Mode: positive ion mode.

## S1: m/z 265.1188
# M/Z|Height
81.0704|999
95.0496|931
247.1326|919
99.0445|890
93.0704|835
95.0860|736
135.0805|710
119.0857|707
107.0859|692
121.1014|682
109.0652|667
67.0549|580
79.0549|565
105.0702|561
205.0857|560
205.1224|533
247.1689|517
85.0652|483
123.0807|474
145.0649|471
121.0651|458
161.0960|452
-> Likely Phenylacetylglutamine, NC(=O)CCC(NC(=O)Cc1ccccc1)C(=O)O (C13H16N2O4, [M+H]+). Class: Carboxylic acids and derivatives. This scan alone may not settle the call. RT = 5.1 min.
Possible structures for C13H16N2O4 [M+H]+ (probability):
  Phenylacetylglutamine, NC(=O)CCC(NC(=O)Cc1ccccc1)C(=O)O, p=0.75
  not listed, p=0.25

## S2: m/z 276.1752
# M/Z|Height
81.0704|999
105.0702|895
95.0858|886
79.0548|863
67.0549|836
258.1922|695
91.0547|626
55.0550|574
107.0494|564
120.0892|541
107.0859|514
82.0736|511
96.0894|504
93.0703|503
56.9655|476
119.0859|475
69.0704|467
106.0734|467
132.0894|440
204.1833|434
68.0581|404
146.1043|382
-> Tentative composition C20H22N+. This scan alone may not settle the call. RT = 5.4 min

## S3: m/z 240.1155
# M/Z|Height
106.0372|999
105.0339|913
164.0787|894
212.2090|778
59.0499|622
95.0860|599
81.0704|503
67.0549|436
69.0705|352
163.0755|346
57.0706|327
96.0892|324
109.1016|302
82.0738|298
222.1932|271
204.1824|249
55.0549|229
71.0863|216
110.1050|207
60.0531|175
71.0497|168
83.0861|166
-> Tentative composition C13H19ClNO+. This scan alone may not settle the call. RT = 5.4 min

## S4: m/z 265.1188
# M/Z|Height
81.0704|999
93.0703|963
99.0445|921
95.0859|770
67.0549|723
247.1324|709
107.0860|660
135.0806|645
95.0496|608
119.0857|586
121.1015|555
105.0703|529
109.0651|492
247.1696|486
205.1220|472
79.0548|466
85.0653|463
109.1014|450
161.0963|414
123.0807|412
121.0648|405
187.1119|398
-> Tentative composition C13H17N2O4+. This scan alone may not settle the call. RT = 5.5 min.
Possible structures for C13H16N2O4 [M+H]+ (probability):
  Phenylacetylglutamine, NC(=O)CCC(NC(=O)Cc1ccccc1)C(=O)O, p=0.17
  not listed, p=0.83

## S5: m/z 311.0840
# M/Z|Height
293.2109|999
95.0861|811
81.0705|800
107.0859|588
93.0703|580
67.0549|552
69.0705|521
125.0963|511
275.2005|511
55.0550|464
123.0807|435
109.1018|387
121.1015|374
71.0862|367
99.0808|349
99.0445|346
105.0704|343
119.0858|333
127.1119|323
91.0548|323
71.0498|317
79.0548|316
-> Small ions: 107.0859 C8H11+, 95.0861 C7H11+, 81.0705 C6H9+. Formula: undetermined. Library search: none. RT = 5.8 min

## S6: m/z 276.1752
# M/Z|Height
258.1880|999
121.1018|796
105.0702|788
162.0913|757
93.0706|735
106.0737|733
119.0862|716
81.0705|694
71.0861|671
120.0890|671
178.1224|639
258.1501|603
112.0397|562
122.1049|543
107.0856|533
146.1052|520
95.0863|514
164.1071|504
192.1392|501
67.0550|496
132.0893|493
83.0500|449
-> The ion is C20H22N+. This scan alone may not settle the call. RT = 5.9 min

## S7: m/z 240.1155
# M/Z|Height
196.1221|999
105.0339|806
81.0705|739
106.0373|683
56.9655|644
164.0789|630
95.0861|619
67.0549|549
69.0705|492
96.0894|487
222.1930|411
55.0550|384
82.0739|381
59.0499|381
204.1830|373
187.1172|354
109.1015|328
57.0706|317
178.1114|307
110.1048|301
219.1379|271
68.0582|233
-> Small ions: 95.0861 C7H11+, 81.0705 C6H9+, 67.0549 C5H7+. Formula: undetermined. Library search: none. RT = 6.1 min

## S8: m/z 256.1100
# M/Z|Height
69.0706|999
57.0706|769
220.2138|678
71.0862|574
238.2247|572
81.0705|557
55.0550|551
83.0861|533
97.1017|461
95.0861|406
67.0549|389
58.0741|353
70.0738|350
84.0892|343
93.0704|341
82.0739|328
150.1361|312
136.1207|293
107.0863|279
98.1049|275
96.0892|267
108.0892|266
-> Tentative composition C13H19ClNO2+. This scan alone may not settle the call. RT = 6.3 min

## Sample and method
Source given for the study: chemicals
Mass spectrometer: Q Exactive Plus
Preparation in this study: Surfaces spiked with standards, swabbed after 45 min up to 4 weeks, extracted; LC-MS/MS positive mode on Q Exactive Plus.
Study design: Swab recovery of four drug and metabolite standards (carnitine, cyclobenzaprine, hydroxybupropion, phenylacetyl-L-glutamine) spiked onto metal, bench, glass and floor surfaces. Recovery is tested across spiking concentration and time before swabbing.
Time: 10080 min
Material: carnitine
Dose: 100 uM
Setting: Metal surface
Dataset: Swabbing Project Massive Documents data
